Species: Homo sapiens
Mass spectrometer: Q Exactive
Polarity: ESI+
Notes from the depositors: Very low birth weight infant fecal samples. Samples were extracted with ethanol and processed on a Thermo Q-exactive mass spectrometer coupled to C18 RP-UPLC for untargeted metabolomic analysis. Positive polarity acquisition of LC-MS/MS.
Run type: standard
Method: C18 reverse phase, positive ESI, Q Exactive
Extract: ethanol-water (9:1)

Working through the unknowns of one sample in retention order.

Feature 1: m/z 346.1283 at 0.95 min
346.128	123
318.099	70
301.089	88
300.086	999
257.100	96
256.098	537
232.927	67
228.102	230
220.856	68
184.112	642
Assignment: C18H20NO6+; most likely C18H19NO6 as [M+H]+. No structure assigned. Confidence 0.77.
Peaks: m/z 346.128 C18H20NO6+ (precursor); m/z 318.099 C16H16NO6+ (C2H4 lost); m/z 300.086 C16H14NO5+ (C2H6O lost); m/z 256.098 C15H14NO3+ (C3H6O3 lost); m/z 228.102 C14H14NO2+; m/z 184.112 C13H14N+

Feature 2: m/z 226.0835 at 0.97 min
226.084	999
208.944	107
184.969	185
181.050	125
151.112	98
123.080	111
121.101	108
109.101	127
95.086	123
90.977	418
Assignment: By mass alone: 95.086 C7H11+.

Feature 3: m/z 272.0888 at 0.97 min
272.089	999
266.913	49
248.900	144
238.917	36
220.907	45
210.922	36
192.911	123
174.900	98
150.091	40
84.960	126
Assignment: Reads as inorganic or metal-containing ion. Confidence 0.80.

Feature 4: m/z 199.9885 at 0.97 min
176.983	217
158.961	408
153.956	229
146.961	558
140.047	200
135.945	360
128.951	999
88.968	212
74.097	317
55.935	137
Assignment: Reads as inorganic or metal-containing ion. Confidence 0.80.

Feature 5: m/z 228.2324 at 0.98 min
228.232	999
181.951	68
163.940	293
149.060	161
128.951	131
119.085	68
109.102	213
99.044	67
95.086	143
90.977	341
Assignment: Ion formula probably C14H30NO+.

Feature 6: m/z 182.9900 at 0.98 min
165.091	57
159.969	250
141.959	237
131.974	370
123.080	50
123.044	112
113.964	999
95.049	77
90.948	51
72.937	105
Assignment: Reads as inorganic or metal-containing ion. This scan alone may not settle the call. Confidence 0.78.

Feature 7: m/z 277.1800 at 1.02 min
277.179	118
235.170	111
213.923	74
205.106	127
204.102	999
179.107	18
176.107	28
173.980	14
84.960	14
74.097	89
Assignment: Ion formula probably C17H25O3+. This spectrum alone may not be enough to confirm it. Much of the strong signal is not assigned to this ion.

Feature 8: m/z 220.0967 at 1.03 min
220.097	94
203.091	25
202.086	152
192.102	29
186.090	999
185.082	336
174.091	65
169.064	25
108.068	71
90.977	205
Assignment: Composition C12H14NO3+; not identified further.

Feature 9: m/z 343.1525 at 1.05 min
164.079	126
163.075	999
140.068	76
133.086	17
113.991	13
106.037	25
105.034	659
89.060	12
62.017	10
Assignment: [M+H]+ of C20H22O5; best candidate, uncertain: Di(propylene glycol) dibenzoate, CC(COCC(C)OC(=O)c1ccccc1)OC(=O)c1ccccc1. Class: Benzene and substituted derivatives. Confidence 0.61.
Ranked candidates for C20H22O5 [M+H]+: Di(propylene glycol) dibenzoate, CC(COCC(C)OC(=O)c1ccccc1)OC(=O)c1ccccc1, p=0.61; 2-(2-benzoyloxypropoxy)propyl benzoate, CC(COC(=O)c1ccccc1)OCC(C)OC(=O)c1ccccc1, p=0.11; 3-(3-benzoyloxypropoxy)propyl benzoate, O=C(OCCCOCCCOC(=O)c1ccccc1)c1ccccc1, p=0.10; 2-(1-benzoyloxypropan-2-yloxy)propyl benzoate, CC(COC(=O)c1ccccc1)OC(C)COC(=O)c1ccccc1, p=0.09; not listed, p=0.09
Peaks: m/z 163.075 C10H11O2+; m/z 105.034 C7H5O+

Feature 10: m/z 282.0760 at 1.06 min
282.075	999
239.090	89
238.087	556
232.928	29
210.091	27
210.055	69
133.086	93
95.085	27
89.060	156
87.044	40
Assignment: Ion formula probably C16H12NO4+. Confidence 0.63.
Peaks: m/z 282.075 C16H12NO4+ (precursor); m/z 238.087 C15H12NO2+ (CO2 lost); m/z 210.091 C14H12NO+ (C2O3 lost); m/z 210.055 C13H8NO2+ (C3H4O2 lost)

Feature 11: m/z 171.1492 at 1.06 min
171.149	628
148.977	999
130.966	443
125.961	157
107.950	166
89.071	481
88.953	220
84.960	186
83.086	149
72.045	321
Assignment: Ion formula probably C9H19N2O+. Much of the strong signal is not assigned to this ion.

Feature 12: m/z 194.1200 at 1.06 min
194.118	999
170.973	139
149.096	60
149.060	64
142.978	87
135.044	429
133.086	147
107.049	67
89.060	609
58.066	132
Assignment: C11H16NO2+; most likely C11H15NO2 as [M+H]+. No structure assigned. Confidence 0.86.
Peaks: m/z 194.118 C11H16NO2+ (precursor); m/z 149.096 C10H13O+ (CH3NO lost); m/z 149.060 C9H9O2+ (C2H7N lost); m/z 135.044 C8H7O2+ (C3H9N lost); m/z 107.049 C7H7O+ (C4H9NO lost); m/z 58.066 C3H8N+

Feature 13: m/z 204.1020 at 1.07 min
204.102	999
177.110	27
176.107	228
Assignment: Ion formula probably C12H14NO2+. Confidence 0.87.
Peaks: m/z 204.102 C12H14NO2+ (precursor); m/z 176.107 C11H14NO+ (CO lost)

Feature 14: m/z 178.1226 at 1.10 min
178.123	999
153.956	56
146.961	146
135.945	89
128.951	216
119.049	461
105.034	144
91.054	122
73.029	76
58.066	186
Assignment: C11H16NO+; most likely C11H16NO as [M]+. No structure assigned. Confidence 0.83.
Ranked candidates for C11H16NO [M]+: trimethyl(phenacyl)azanium, C[N+](C)(C)CC(=O)c1ccccc1, p=0.52; not listed, p=0.48
Peaks: m/z 178.123 C11H16NO+ (precursor); m/z 119.049 C8H7O+ (C3H9N lost); m/z 105.034 C7H5O+ (C4H11N lost); m/z 91.054 C7H7+ (C4H9NO lost); m/z 58.066 C3H8N+

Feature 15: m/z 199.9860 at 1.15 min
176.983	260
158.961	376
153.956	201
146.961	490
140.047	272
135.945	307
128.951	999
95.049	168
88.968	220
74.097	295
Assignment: Reads as inorganic or metal-containing ion. Confidence 0.80.

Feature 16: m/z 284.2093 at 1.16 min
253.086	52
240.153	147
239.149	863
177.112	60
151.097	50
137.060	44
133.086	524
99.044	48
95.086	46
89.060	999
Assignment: [M+NH4]+ of C12H26O6; best candidate, uncertain: 3,6,9,12,15-Pentaoxaheptadecan-1-ol, CCOCCOCCOCCOCCOCCO. Class: Organooxygen compounds. Confidence 0.54.
Ranked candidates for C12H26O6 [M+NH4]+: 3,6,9,12,15-Pentaoxaheptadecan-1-ol, CCOCCOCCOCCOCCOCCO, p=0.54; not listed, p=0.46
Peaks: m/z 239.149 C10H23O6+ (C2H7N lost); m/z 151.097 C6H15O4+; m/z 137.060 C8H9O2+; m/z 133.086 C6H13O3+; m/z 99.044 C5H7O2+; m/z 95.086 C7H11+; m/z 89.060 C4H9O2+

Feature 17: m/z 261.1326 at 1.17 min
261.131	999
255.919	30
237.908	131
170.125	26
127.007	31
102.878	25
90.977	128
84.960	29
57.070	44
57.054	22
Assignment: Composition C10H22NaO6+; not identified further. Another ion of the same compound would help confirm this.

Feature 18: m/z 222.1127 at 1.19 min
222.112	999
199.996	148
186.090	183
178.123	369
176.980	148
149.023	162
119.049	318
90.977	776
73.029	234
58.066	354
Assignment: Ion formula probably C12H16NO3+. Confidence 0.61.
Peaks: m/z 222.112 C12H16NO3+ (precursor); m/z 186.090 C12H12NO+ (2 H2O lost); m/z 178.123 C11H16NO+ (CO2 lost); m/z 149.023 C8H5O3+ (C4H11N lost); m/z 119.049 C8H7O+; m/z 73.029 C3H5O2+; m/z 58.066 C3H8N+

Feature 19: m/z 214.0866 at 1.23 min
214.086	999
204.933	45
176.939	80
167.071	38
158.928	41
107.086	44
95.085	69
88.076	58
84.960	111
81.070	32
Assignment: By mass alone: 88.076 C4H10NO+, 81.070 C6H9+.

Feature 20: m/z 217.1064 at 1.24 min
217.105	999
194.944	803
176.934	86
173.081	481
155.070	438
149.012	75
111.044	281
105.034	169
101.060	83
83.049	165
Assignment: Ion formula probably C9H14N4NaO+. This scan alone may not settle the call.

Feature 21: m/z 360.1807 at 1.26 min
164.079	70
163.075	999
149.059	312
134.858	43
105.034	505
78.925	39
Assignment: [M+NH4]+ of C20H22O5; best candidate, uncertain: Di(propylene glycol) dibenzoate, CC(COCC(C)OC(=O)c1ccccc1)OC(=O)c1ccccc1. Class: Benzene and substituted derivatives. Confidence 0.61.
Ranked candidates for C20H22O5 [M+NH4]+: Di(propylene glycol) dibenzoate, CC(COCC(C)OC(=O)c1ccccc1)OC(=O)c1ccccc1, p=0.61; 2-(2-benzoyloxypropoxy)propyl benzoate, CC(COC(=O)c1ccccc1)OCC(C)OC(=O)c1ccccc1, p=0.14; 2-(1-benzoyloxypropan-2-yloxy)propyl benzoate, CC(COC(=O)c1ccccc1)OC(C)COC(=O)c1ccccc1, p=0.06; 3-(3-benzoyloxypropoxy)propyl benzoate, O=C(OCCCOCCCOC(=O)c1ccccc1)c1ccccc1, p=0.04; not listed, p=0.15
Peaks: m/z 163.075 C10H11O2+; m/z 149.059 C9H9O2+; m/z 105.034 C7H5O+

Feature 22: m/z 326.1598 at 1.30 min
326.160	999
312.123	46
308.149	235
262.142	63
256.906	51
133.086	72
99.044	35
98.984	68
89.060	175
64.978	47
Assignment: C16H24NO6+; most likely C16H23NO6 as [M+H]+. No structure assigned. Confidence 0.80.
Peaks: m/z 326.160 C16H24NO6+ (precursor); m/z 308.149 C16H22NO5+ (H2O lost); m/z 133.086 C6H13O3+; m/z 99.044 C5H7O2+; m/z 89.060 C4H9O2+

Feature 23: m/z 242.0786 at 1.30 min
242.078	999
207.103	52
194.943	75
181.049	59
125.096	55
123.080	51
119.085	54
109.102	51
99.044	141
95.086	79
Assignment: Ion formula probably C12H13NNaO3+. Confidence 0.51.
Peaks: m/z 242.078 C12H13NNaO3+ (precursor); m/z 123.080 C8H11O+; m/z 119.085 C9H11+; m/z 99.044 C5H7O2+; m/z 95.086 C7H11+

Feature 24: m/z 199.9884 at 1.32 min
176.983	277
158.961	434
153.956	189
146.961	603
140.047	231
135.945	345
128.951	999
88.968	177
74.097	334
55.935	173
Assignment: Reads as inorganic or metal-containing ion. Confidence 0.80.

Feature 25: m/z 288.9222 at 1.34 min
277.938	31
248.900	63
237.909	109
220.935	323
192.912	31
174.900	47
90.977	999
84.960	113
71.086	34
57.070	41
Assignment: Reads as inorganic or metal-containing ion. Confidence 0.80.

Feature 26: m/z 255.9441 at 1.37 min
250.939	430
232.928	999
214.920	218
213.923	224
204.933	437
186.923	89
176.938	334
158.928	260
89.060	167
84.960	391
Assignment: Reads as inorganic or metal-containing ion. Confidence 0.80.

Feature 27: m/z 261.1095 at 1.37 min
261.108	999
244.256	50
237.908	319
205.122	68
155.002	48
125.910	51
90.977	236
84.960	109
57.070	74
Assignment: Reads as inorganic or metal-containing ion. Confidence 0.80.

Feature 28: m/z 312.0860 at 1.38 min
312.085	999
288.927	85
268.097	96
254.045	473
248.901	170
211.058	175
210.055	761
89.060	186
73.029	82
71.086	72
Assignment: Neutral losses: CO2 to 268.097. Ranked ion formulas (unconfirmed): C17H14NO5+ (score 0.58, explains 62%). Top candidate: [M+H]+ of C17H13NO5. Under C17H14NO5+: assigned ions: 268.097 C16H14NO3+, 254.045 C14H8NO4+, 210.055 C13H8NO2+, 73.029 C3H5O2+.

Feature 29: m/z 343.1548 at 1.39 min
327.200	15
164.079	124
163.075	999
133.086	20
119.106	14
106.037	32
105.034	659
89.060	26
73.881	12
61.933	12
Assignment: [M+H]+ of C20H22O5; best candidate, uncertain: Di(propylene glycol) dibenzoate, CC(COCC(C)OC(=O)c1ccccc1)OC(=O)c1ccccc1. Class: Benzene and substituted derivatives. Confidence 0.61.
Ranked candidates for C20H22O5 [M+H]+: Di(propylene glycol) dibenzoate, CC(COCC(C)OC(=O)c1ccccc1)OC(=O)c1ccccc1, p=0.61; 2-(2-benzoyloxypropoxy)propyl benzoate, CC(COC(=O)c1ccccc1)OCC(C)OC(=O)c1ccccc1, p=0.11; 3-(3-benzoyloxypropoxy)propyl benzoate, O=C(OCCCOCCCOC(=O)c1ccccc1)c1ccccc1, p=0.10; 2-(1-benzoyloxypropan-2-yloxy)propyl benzoate, CC(COC(=O)c1ccccc1)OC(C)COC(=O)c1ccccc1, p=0.09; not listed, p=0.09
Peaks: m/z 163.075 C10H11O2+; m/z 105.034 C7H5O+

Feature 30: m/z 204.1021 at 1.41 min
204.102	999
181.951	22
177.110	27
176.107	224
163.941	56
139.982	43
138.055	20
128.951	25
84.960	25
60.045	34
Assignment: Composition C12H14NO2+; not identified further. This scan alone may not settle the call. Confidence 0.97.
Peaks: m/z 204.102 C12H14NO2+ (precursor); m/z 176.107 C11H14NO+ (CO lost); m/z 138.055 C7H8NO2+ (C5H6 lost); m/z 60.045 C2H6NO+

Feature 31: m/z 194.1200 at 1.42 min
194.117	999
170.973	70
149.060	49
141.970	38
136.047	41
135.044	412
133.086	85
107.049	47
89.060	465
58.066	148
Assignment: C11H16NO2+; most likely C11H15NO2 as [M+H]+. No structure assigned. Confidence 0.86.
Peaks: m/z 194.117 C11H16NO2+ (precursor); m/z 149.060 C9H9O2+ (C2H7N lost); m/z 135.044 C8H7O2+ (C3H9N lost); m/z 107.049 C7H7O+ (C4H9NO lost); m/z 58.066 C3H8N+

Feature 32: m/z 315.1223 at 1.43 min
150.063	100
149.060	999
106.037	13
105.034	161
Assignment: Likely Diethylene glycol dibenzoate, O=C(OCCOCCOC(=O)c1ccccc1)c1ccccc1 (C18H18O5, [M+H]+). Confidence 0.84.
Ranked candidates for C18H18O5 [M+H]+: Diethylene glycol dibenzoate, O=C(OCCOCCOC(=O)c1ccccc1)c1ccccc1, p=0.84; not listed, p=0.16
Peaks: m/z 149.060 C9H9O2+; m/z 105.034 C7H5O+ benzoyl

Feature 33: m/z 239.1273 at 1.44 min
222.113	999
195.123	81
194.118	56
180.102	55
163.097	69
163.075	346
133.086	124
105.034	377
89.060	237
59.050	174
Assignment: Ion formula probably C13H19O4+. Confidence 0.61.
Ranked candidates for C13H18O4 [M+H]+: 2-(2-ethoxyethoxy)ethyl benzoate, CCOCCOCCOC(=O)c1ccccc1, p=0.14; not listed, p=0.86
Peaks: m/z 163.097 C7H15O4+ (C6H4 lost); m/z 163.075 C10H11O2+ (C3H8O2 lost); m/z 133.086 C6H13O3+; m/z 105.034 C7H5O+; m/z 89.060 C4H9O2+; m/z 59.050 C3H7O+

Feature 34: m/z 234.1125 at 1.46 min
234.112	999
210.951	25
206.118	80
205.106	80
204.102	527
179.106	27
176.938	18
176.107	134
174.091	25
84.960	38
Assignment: C13H16NO3+; most likely C13H15NO3 as [M+H]+. No structure assigned. Confidence 0.76.
Peaks: m/z 234.112 C13H16NO3+ (precursor); m/z 206.118 C12H16NO2+ (CO lost); m/z 204.102 C12H14NO2+ (CH2O lost); m/z 179.106 C11H15O2+ (C2HNO lost); m/z 176.107 C11H14NO+ (C2H2O2 lost); m/z 174.091 C11H12NO+ (C2H4O2 lost)
